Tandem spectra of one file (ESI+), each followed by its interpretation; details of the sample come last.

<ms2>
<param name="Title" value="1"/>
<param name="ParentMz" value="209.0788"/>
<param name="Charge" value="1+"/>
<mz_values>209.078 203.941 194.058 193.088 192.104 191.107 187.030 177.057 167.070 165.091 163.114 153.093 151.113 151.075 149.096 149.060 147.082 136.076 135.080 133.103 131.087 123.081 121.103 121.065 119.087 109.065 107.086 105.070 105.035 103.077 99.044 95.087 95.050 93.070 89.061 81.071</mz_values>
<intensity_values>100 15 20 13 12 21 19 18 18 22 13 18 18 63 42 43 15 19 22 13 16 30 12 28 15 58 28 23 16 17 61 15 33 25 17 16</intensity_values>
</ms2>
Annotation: Tentative composition C9H14NaO4+. The call may need more than this one scan. Retention 1.3 min.

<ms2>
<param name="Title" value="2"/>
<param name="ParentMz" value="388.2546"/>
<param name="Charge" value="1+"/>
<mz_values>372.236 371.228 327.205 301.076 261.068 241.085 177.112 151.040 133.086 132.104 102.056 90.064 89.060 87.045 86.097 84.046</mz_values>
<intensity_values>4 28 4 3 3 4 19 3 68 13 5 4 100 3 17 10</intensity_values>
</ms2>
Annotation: Likely Octaethylene glycol, OCCOCCOCCOCCOCCOCCOCCOCCO (C16H34O9, [M+NH4]+). Likely class: Organooxygen compounds. Estimated probability 0.88. Retention 1.3 min.
Peaks: m/z 89.060 C4H9O2+ (*CCOCCO); m/z 133.086 C6H13O3+ (*CCOCCOCCO); m/z 177.112 C8H17O4+ (*CCOCCOCCOCCO); m/z 371.228 C16H35O9+
Candidates for C16H34O9 [M+NH4]+, with the chance of each: 88% Octaethylene glycol, OCCOCCOCCOCCOCCOCCOCCOCCO; 12% not listed

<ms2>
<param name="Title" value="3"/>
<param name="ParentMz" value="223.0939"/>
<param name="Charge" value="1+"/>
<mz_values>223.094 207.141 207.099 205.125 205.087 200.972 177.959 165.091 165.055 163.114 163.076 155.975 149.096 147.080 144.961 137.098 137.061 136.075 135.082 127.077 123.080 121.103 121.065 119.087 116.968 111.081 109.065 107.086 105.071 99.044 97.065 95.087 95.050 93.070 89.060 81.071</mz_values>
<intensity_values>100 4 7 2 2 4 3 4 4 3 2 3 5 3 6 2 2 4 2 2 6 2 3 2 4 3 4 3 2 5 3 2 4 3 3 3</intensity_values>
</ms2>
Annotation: Ion C10H16NaO4+, likely [M+Na]+ of C10H16O4; structure open. Retention 1.3 min.

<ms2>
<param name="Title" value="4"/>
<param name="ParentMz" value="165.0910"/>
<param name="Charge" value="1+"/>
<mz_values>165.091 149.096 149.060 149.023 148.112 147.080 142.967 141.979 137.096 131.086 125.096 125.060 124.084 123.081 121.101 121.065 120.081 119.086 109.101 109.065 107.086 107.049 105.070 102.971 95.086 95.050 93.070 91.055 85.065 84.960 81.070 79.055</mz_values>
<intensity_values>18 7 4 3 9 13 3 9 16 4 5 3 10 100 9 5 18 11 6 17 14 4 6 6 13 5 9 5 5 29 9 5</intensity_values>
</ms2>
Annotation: Precursor loses H2O to 147.080, CO to 137.096, CH2O2 to 119.086. Ranked ion formulas (unconfirmed): C10H13O2+ (score 0.88, explains 71%). Under C10H13O2+: peaks explained: 149.060 C9H9O2+, 147.080 C10H11O+, 137.096 C9H13O+, 121.101 C9H13+, 121.065 C8H9O+, 119.086 C9H11+, 109.101 C8H13+, 109.065 C7H9O+, 107.086 C8H11+, 107.049 C7H7O+, 105.070 C8H9+, 95.086 C7H11+, 95.050 C6H7O+, 93.070 C7H9+, 91.055 C7H7+, 85.065 C5H9O+, 81.070 C6H9+, 79.055 C6H7+. Retention 1.3 min.

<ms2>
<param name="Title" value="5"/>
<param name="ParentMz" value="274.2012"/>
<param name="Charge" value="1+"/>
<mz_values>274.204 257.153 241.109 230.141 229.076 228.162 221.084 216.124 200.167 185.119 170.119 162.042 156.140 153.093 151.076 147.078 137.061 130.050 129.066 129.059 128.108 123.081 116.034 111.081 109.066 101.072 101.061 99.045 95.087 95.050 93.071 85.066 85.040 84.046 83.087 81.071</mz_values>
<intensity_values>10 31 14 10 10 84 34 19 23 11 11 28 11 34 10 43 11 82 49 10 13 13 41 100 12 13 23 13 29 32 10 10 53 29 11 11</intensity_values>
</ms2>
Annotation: Tentative composition C14H28NO4+. This scan alone may not settle the call. Retention 1.3 min.

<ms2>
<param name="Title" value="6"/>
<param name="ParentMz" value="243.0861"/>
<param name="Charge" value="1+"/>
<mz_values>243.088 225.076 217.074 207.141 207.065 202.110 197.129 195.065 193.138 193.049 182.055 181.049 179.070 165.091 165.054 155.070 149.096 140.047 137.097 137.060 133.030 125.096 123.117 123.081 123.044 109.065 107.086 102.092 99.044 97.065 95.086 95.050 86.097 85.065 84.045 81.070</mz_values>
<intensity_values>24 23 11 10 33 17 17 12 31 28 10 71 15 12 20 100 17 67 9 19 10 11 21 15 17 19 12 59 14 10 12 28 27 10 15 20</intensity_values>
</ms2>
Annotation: Precursor loses H2O to 225.076, 2 H2O to 207.065, CH2O2 + H2O to 179.070. Small ions: 155.070 C8H11O3+, 123.044 C7H7O2+, 109.065 C7H9O+, 107.086 C8H11+, 99.044 C5H7O2+, 97.065 C6H9O+, 95.086 C7H11+, 95.050 C6H7O+, 85.065 C5H9O+, 84.045 C4H6NO+, 81.070 C6H9+. Retention 1.3 min.

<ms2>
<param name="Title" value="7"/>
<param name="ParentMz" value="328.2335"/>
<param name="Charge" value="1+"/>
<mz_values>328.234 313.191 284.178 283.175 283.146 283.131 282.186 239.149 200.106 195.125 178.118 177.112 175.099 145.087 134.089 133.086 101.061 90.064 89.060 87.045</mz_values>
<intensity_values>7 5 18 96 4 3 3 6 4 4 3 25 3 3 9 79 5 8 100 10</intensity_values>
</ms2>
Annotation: [M+NH4]+ of C14H30O7; best candidate, uncertain: CCOCCOCCOCCOCCOCCOCCO. Likely class: Organooxygen compounds. Estimated probability 0.61. Retention 1.3 min.
Peaks: m/z 87.045 C4H7O2+; m/z 89.060 C4H9O2+; m/z 133.086 C6H13O3+; m/z 177.112 C8H17O4+; m/z 239.149 C10H23O6+; m/z 283.175 C12H27O7+; m/z 328.234 C14H34NO7+ precursor
Candidates for C14H30O7 [M+NH4]+, with the chance of each: 61% CCOCCOCCOCCOCCOCCOCCO; 39% not listed

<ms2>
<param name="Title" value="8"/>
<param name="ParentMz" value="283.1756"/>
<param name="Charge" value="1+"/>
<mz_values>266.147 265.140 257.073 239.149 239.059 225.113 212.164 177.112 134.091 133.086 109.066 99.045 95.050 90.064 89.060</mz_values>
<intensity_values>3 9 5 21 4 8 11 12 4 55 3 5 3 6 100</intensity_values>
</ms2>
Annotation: Likely Hexaethylene glycol, OCCOCCOCCOCCOCCOCCO (C12H26O7, [M+H]+). Likely class: Organooxygen compounds. Estimated probability 0.80. Retention 1.3 min.
Peaks: m/z 89.060 C4H9O2+ (*CCOCCO); m/z 133.086 C6H13O3+ (*CCOCCOCCO); m/z 177.112 C8H17O4+ (*CCOCCOCCOCCO); m/z 239.149 C10H23O6+
Candidates for C12H26O7 [M+H]+, with the chance of each: 80% Hexaethylene glycol, OCCOCCOCCOCCOCCOCCO; 20% not listed

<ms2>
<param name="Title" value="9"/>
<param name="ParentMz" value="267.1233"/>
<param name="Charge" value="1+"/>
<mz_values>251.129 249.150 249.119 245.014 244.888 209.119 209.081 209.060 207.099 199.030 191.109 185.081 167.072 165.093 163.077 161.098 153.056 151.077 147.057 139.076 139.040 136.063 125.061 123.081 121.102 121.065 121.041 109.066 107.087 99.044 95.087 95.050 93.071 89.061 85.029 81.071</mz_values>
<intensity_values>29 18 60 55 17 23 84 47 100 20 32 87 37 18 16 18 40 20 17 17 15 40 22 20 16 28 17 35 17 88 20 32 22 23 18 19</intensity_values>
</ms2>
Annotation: Precursor loses C6H10O4 to 121.065. Small ions: 121.065 C8H9O+, 99.044 C5H7O2+. Retention 1.3 min.

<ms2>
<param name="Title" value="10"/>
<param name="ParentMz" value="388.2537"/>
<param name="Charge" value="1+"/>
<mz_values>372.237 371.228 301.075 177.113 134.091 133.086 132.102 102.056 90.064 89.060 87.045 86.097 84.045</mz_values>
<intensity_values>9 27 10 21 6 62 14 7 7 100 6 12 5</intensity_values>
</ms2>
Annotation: Likely Octaethylene glycol, OCCOCCOCCOCCOCCOCCOCCOCCO (C16H34O9, [M+NH4]+). Likely class: Organooxygen compounds. Estimated probability 0.87. Retention 1.4 min.
Peaks: m/z 89.060 C4H9O2+ (*CCOCCO); m/z 133.086 C6H13O3+ (*CCOCCOCCO); m/z 177.113 C8H17O4+ (*CCOCCOCCOCCO); m/z 371.228 C16H35O9+
Candidates for C16H34O9 [M+NH4]+, with the chance of each: 87% Octaethylene glycol, OCCOCCOCCOCCOCCOCCOCCOCCO; 13% not listed

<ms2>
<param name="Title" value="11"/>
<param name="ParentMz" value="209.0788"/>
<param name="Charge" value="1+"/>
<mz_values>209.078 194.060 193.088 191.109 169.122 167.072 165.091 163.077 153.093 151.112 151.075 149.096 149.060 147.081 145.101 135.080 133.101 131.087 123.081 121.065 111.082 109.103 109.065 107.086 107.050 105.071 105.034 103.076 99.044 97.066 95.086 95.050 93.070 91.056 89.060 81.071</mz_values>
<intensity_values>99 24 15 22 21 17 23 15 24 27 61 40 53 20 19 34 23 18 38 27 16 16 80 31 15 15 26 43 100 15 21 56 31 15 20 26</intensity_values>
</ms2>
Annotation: Tentative composition C9H14NaO4+. The call may need more than this one scan. Estimated probability 0.68. Retention 1.4 min.
Peaks: m/z 81.071 C6H9+; m/z 89.060 C4H9O2+; m/z 93.070 C7H9+; m/z 95.050 C6H7O+; m/z 95.086 C7H11+; m/z 99.044 C5H7O2+; m/z 103.076 C5H11O2+; m/z 105.034 C7H5O+; m/z 107.086 C8H11+; m/z 109.065 C7H9O+; m/z 121.065 C8H9O+; m/z 135.080 C9H11O+; m/z 149.060 C9H9O2+; m/z 151.075 C9H11O2+; m/z 209.078 C9H14NaO4+ precursor

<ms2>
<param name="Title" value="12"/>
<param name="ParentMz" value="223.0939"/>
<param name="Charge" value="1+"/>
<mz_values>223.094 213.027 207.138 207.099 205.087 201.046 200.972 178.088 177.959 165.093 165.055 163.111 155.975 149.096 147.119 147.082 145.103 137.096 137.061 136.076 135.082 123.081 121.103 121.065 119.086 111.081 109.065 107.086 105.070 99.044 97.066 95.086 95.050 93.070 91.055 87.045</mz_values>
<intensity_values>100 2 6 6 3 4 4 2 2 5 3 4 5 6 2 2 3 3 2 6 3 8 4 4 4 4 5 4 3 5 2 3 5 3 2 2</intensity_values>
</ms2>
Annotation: Ion C10H16NaO4+, likely [M+Na]+ of C10H16O4; structure open. Retention 1.4 min.

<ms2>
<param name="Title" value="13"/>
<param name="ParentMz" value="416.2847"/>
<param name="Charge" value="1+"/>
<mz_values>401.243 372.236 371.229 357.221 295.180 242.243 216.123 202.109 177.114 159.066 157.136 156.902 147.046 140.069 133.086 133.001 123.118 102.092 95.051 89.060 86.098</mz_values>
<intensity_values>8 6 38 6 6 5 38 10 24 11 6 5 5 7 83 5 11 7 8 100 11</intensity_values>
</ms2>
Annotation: Tentative composition C18H42NO9+. Likely class: Organooxygen compounds. Estimated probability 0.84. Retention 1.4 min.
Peaks: m/z 89.060 C4H9O2+; m/z 123.118 C9H15+; m/z 133.086 C6H13O3+; m/z 177.114 C11H15NO+•; m/z 216.123 C10H18NO4+; m/z 371.229 C16H35O9+

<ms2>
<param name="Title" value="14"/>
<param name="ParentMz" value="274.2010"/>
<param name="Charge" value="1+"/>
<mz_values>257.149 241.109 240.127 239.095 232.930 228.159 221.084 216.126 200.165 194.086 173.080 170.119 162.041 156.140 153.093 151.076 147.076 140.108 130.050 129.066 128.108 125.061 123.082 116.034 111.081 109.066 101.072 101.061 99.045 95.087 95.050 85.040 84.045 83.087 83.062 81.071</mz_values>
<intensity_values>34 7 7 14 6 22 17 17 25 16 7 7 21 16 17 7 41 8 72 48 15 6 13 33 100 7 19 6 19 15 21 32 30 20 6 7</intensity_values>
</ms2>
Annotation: Tentative composition C14H28NO4+. This scan alone may not settle the call. Retention 1.4 min.

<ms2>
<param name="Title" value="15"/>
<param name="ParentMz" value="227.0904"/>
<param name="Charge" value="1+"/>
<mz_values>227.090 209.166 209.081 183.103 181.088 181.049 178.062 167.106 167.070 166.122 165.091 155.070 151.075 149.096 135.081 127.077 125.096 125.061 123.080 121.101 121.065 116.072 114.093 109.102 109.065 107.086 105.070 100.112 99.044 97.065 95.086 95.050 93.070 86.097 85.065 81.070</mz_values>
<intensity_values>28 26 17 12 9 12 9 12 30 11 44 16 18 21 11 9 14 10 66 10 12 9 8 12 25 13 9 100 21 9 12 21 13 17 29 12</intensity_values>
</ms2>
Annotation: Precursor loses H2O to 209.081, C2H6O to 181.049, C2H4O2 to 167.070, C5H8O4 to 95.050. Small ions: 155.070 C8H11O3+, 149.096 C10H13O+, 135.081 C9H11O+, 121.101 C9H13+, 121.065 C8H9O+, 109.102 C8H13+, 109.065 C7H9O+, 107.086 C8H11+, 105.070 C8H9+, 99.044 C5H7O2+, 97.065 C6H9O+, 95.086 C7H11+, 95.050 C6H7O+, 93.070 C7H9+, 85.065 C5H9O+, 81.070 C6H9+. Retention 1.4 min.

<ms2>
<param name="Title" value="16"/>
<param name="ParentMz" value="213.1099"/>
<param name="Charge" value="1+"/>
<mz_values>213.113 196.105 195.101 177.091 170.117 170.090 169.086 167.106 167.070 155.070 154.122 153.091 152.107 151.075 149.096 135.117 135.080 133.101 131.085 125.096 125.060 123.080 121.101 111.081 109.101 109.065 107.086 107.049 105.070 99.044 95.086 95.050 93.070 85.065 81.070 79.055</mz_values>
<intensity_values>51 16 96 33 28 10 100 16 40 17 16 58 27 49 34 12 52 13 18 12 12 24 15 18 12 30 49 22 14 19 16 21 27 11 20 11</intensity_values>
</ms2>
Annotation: Small ions: 155.070 C8H11O3+, 85.065 C5H9O+. Retention 1.4 min.

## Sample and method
Source given for the study: environmental samples
MS platform: Q-Exactive
Preparation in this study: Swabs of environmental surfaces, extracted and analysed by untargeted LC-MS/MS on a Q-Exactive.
Material: environmental swab
Setting: human habitat
Study: MS Human Habitat Group 2
